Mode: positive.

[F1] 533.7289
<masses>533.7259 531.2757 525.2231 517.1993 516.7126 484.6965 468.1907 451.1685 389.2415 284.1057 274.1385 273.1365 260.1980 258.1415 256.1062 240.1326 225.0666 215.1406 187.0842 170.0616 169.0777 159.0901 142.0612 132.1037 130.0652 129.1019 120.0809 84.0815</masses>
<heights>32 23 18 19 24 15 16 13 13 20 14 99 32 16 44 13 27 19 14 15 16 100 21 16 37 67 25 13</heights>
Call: By mass alone: 130.0652 C9H8N+, 120.0809 C8H10N+, 84.0815 C5H10N+. Commonly read as 130.0652 (indole methylene), 120.0809 (phenylalanine immonium), though other structures fit. tR 3.3 min.

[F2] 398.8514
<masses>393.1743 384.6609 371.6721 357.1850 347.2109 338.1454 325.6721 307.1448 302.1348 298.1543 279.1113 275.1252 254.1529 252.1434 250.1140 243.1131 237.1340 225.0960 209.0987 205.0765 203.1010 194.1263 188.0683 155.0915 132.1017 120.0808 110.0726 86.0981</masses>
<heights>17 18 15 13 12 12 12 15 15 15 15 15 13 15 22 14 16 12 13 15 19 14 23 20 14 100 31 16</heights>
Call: By mass alone: 120.0808 C8H10N+. Commonly read as 120.0808 (phenylalanine immonium), though other structures fit. tR 3.4 min.

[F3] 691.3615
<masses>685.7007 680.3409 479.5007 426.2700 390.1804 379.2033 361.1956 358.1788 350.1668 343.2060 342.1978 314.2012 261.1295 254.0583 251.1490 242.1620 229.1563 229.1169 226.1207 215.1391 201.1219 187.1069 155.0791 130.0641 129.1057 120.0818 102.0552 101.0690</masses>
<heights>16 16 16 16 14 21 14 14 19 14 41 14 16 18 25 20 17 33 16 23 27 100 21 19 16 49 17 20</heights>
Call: By mass alone: 130.0641 C9H8N+, 102.0552 C4H8NO2+. Commonly read as 130.0641 (indole methylene), though other structures fit. tR 3.7 min.

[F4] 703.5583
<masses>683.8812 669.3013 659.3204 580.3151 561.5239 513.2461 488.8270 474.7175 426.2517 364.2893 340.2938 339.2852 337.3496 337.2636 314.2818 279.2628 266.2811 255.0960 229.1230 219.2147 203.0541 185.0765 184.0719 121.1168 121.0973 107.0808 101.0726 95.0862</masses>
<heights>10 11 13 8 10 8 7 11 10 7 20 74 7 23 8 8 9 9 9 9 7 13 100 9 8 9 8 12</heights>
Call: By mass alone: 107.0808 C3H11N2O2+, 95.0862 C7H11+. tR 6.2 min.

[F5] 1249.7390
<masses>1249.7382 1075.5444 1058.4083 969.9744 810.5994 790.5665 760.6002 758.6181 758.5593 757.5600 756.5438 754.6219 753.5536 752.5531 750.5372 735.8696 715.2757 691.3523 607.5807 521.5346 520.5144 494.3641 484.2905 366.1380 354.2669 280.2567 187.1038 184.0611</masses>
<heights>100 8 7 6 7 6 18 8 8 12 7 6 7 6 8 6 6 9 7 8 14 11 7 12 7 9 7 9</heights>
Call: Best ion formula, uncertain: C60H110N2NaO23+. Another ion of the same compound would help confirm this. tR 8.4 min.
Peak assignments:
  1249.7382 = C60H110N2NaO23+ precursor
  760.6002 = C44H83NNaO7+
  756.5438 = C38H78NO13+
  753.5536 = C43H77O10+
  750.5372 = C39H76NO12+
  484.2905 = C25H42NO8+
  354.2669 = C23H34N2O+•
  187.1038 = C6H16N2NaO3+

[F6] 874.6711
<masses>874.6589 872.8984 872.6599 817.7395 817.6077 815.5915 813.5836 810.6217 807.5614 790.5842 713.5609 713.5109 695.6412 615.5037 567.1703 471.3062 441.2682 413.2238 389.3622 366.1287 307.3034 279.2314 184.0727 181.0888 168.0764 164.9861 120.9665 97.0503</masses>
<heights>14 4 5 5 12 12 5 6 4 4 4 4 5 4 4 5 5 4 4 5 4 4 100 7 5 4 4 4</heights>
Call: Tentatively the lipid PC O-44:7 (C52H92NO7P, [M+H]+). This scan alone may not settle the call. tR 8.8 min.
Peak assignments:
  874.6589 = C52H93NO7P+ precursor
  817.6077 = C49H86O7P+ (loss of C3H7N)
  815.5915 = C49H84O7P+ (loss of C3H9N)
  471.3062 = C36H39+
  389.3622 = C23H49O4+
  279.2314 = C18H31O2+

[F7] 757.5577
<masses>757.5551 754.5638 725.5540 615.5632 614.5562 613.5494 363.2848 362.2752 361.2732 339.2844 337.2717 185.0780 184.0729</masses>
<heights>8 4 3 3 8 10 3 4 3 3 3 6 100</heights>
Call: Tentatively the lipid PC 34:3 (C42H78NO8P, [M+H]+). The selected precursor is its M+1 isotope peak. tR 9.1 min.

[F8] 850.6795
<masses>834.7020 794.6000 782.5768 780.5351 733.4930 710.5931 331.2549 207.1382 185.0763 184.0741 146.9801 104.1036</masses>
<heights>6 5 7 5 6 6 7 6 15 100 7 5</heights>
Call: Best ion formula, uncertain: C49H93N3O6P+. tR 11.7 min.

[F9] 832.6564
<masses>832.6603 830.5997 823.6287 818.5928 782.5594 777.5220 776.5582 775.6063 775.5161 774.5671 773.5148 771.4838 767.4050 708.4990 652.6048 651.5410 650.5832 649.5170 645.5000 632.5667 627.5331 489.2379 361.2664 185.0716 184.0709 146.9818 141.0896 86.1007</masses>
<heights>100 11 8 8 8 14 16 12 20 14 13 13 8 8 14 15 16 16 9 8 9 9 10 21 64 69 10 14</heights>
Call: Best ion formula, uncertain: C50H91NO6P+. Some main peaks are unassigned, so the spectrum may be mixed. tR 12.7 min.

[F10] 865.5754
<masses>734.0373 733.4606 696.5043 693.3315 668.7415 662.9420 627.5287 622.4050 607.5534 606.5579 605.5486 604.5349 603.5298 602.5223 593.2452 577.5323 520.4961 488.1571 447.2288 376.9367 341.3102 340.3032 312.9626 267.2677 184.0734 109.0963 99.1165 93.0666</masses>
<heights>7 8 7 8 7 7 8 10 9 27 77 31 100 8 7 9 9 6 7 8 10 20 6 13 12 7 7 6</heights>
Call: Best ion formula, uncertain: C45H86O13P+. tR 13.4 min.

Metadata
Organism: Homo sapiens
Instrument: maXis
Study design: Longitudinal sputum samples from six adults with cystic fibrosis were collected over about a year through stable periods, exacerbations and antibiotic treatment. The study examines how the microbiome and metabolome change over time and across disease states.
This injection: method: Bruker maXis Impact II, C18 reversed-phase LC-MS/MS; material: sputum; extract: ethyl acetate and methanol; clinical group: cystic fibrosis
Project: Longitudinal CF Sputum Samples
Repository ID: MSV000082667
